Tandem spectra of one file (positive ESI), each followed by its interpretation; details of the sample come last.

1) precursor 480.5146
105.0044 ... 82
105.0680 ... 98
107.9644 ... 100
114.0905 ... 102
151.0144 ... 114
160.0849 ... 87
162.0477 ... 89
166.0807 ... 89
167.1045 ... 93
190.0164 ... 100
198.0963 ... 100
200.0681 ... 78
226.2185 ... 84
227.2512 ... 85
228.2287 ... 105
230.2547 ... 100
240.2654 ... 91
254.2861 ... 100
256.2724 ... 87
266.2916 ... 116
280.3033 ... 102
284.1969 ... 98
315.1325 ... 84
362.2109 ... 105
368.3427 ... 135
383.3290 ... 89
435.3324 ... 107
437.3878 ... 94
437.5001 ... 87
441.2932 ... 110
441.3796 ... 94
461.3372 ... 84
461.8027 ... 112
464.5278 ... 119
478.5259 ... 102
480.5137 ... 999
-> Ion formula probably C32H66NO+. This scan alone may not settle the call. Retention 10.4 min.

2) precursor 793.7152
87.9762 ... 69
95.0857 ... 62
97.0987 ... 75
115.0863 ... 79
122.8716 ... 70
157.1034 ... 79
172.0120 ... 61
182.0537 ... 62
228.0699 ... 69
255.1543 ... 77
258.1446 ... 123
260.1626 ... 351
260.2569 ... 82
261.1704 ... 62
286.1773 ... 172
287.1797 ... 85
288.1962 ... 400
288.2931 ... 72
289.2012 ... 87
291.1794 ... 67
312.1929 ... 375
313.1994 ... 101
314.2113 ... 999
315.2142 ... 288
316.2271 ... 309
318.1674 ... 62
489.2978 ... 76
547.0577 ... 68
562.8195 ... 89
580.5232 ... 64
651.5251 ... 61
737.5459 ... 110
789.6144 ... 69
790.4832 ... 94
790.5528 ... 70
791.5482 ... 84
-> Low-mass fragments fit 115.0863 C5H11N2O+, 95.0857 C7H11+. No formula scored well. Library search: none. Retention 10.8 min.

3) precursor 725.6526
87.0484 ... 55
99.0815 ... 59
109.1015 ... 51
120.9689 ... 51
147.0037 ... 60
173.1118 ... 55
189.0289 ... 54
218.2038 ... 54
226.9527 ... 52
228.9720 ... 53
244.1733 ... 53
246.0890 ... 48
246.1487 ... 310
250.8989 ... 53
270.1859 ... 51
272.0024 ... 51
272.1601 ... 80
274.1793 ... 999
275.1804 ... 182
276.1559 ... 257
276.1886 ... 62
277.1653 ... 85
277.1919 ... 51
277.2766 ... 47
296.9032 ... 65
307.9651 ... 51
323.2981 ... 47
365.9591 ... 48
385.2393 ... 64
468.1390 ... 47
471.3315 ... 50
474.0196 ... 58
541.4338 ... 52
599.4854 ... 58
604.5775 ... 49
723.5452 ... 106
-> Low-mass fragments fit 109.1015 C8H13+, 99.0815 C6H11O+. No formula scored well. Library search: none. Retention 10.9 min.

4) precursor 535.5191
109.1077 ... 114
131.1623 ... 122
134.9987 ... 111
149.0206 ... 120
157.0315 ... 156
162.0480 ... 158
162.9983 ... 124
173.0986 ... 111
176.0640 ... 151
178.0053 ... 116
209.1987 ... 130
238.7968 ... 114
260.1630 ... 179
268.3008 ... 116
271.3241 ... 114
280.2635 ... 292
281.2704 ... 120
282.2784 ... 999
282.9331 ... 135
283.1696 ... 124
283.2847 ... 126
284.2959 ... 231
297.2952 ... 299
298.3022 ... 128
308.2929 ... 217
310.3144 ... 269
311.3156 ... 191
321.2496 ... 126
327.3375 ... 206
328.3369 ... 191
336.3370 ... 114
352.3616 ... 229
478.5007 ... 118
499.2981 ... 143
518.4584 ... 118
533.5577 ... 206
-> Candidate ion formulas, none certain: C34H67N2O2+, score 0.28. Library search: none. Retention 11.0 min.

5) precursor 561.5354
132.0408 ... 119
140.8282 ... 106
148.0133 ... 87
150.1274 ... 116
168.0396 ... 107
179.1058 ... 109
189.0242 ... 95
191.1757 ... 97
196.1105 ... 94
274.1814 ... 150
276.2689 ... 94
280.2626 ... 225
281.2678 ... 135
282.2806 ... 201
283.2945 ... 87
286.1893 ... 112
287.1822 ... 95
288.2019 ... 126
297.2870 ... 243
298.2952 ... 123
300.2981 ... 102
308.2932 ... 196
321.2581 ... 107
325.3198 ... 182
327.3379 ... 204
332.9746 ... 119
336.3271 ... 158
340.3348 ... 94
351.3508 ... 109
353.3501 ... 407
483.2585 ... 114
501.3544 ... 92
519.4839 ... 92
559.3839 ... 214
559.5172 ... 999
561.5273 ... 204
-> Low-mass fragments fit 150.1274 C10H16N+. Candidate ion formulas, none certain: C36H69N2O2+, score 0.45. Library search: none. Retention 11.1 min.

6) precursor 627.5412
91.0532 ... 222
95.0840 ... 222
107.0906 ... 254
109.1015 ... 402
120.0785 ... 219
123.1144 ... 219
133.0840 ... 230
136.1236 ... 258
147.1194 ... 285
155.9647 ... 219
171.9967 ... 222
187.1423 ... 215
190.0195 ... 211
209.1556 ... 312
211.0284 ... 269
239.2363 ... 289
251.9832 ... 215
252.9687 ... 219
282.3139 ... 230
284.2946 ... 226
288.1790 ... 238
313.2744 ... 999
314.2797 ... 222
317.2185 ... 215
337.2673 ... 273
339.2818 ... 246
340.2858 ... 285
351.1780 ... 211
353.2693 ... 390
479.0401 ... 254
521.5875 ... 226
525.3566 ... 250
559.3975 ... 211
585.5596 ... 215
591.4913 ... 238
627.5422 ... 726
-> Ion formula probably C37H72NO6+. What was isolated is the M+1 isotope of that ion. Retention 11.8 min.

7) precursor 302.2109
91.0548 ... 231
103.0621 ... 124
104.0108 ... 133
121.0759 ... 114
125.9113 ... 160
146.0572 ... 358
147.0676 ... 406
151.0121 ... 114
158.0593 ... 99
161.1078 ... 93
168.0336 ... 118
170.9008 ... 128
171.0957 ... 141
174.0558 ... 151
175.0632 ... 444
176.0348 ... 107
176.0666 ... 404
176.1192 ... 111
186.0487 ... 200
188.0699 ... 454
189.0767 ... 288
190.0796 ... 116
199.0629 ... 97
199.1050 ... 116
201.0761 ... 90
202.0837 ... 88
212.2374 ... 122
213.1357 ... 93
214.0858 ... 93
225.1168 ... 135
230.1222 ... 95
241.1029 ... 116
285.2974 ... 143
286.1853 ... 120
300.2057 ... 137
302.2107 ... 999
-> The ion is C19H28NO2+. Retention 12.4 min.

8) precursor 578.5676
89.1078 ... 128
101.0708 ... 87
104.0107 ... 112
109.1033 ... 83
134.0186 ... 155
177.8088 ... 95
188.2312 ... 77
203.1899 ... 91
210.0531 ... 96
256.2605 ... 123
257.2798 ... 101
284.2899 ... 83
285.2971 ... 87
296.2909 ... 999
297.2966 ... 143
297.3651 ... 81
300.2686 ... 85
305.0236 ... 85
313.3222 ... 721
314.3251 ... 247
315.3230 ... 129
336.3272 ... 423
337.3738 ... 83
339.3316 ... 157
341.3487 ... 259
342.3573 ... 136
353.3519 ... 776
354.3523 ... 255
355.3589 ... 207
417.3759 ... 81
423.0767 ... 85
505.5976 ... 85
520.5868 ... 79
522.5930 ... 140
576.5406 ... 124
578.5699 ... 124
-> Low-mass fragments fit 101.0708 C4H9N2O+, 89.1078 C4H13N2+. No formula scored well. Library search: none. Retention 12.5 min.

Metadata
Species named by the depositors: Homo sapiens
MS platform: maXis
Preparation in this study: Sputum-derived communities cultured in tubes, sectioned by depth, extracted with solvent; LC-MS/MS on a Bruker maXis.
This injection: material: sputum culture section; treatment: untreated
Study: 3D WinCF Tubes
